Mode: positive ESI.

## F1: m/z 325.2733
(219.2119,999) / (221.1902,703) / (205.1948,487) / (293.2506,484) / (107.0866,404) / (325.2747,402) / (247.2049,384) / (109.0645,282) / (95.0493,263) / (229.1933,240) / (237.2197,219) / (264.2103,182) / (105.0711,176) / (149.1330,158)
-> Tentative composition C20H37O3+. (p = 0.61). RT 7.6 min.
Peak formulas, by exact mass: 95.0493 C6H7O+; 107.0866 C8H11+; 109.0645 C7H9O+; 149.1330 C11H17+; 205.1948 C15H25+; 219.2119 C16H27+; 221.1902 C15H25O+; 229.1933 C17H25+; 237.2197 C16H29O+; 247.2049 C17H27O+; 325.2747 C20H37O3+ (precursor)

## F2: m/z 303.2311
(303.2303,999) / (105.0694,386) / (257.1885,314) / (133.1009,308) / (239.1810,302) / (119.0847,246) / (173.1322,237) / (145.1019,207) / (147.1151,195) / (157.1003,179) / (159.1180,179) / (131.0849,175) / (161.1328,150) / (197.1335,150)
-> Tentatively the lipid FA 18:5 ethyl ester (C20H30O2, [M+H]+). (p = 0.55). RT 6.6 min.
Peak formulas, by exact mass: 105.0694 C8H9+; 119.0847 C9H11+; 131.0849 C10H11+; 133.1009 C10H13+; 145.1019 C11H13+; 157.1003 C12H13+; 161.1328 C12H17+; 173.1322 C13H17+; 257.1885 C18H25O+; 303.2303 C20H31O2+ (precursor)

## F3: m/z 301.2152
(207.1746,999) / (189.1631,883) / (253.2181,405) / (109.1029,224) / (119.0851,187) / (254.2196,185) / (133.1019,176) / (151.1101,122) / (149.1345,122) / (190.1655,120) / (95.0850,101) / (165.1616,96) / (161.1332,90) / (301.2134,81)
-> Tentative composition C20H29O2+. Class: Prenol lipids. (p = 0.89). RT 7.9 min.
Peak formulas, by exact mass: 95.0850 C7H11+; 119.0851 C9H11+; 133.1019 C10H13+; 161.1332 C12H17+; 189.1631 C14H21+; 207.1746 C14H23O+; 301.2134 C20H29O2+ (precursor)

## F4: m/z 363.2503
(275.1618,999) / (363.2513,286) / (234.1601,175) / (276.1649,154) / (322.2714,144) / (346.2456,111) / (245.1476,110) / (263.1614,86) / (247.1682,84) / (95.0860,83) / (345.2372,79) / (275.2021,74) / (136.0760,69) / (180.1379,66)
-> Likely formula C20H36O4 ([M+Na]+, ion C20H36NaO4+). (p = 0.90). RT 7.8 min.
Peak formulas, by exact mass: 95.0860 C7H11+; 247.1682 C14H24NaO2+; 263.1614 C14H24NaO3+; 275.1618 C15H24NaO3+; 275.2021 C18H27O2+; 363.2513 C20H36NaO4+ (precursor)

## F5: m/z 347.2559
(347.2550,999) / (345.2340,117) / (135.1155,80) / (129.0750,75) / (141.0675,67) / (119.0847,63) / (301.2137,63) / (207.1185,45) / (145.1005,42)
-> Tentative composition C20H36NaO3+. RT 7.6 min.

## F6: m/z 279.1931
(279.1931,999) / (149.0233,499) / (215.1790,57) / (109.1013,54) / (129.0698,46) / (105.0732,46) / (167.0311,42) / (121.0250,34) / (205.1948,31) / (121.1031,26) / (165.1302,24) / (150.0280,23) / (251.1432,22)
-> Tentative composition C15H28NaO3+. RT 6.5 min.

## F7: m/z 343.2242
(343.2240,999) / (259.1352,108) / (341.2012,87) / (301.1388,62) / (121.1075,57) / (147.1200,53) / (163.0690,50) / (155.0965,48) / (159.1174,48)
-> Tentative composition C20H32NaO3+. RT 6.4 min.

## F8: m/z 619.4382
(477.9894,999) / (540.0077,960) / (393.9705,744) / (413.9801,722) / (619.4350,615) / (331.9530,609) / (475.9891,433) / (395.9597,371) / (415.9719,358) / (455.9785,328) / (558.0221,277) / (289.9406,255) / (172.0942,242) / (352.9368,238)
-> The ion is C31H64NaO10+. Another ion of the same compound would help confirm this. Much of the strong signal is not assigned to this ion. RT 7.0 min.

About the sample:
Organism or sample type: Cyanobacteria
MS platform: maXis
Title: Cyanobacteria Plate 32 33 34
Keywords: cyanobacterial extracts
